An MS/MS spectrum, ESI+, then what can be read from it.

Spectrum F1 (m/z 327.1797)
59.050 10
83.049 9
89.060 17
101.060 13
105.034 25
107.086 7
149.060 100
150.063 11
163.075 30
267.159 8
Likely formula C17H26O6 ([M+H]+, ion C17H27O6+). Confidence 0.78. Retention time: 183 s.
Fragment ions: 267.159 C15H23O4+; 163.075 C10H11O2+; 149.060 C9H9O2+; 107.086 C8H11+; 105.034 C7H5O+; 101.060 C5H9O2+; 89.060 C4H9O2+; 83.049 C5H7O+; 59.050 C3H7O+

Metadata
Mass spectrometer: Q Exactive
Study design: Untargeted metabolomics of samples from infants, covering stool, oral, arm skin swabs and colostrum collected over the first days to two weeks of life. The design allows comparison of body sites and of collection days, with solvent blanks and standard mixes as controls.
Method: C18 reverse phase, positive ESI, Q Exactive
Run type: medium control
Extract: ethanol-water (9:1)
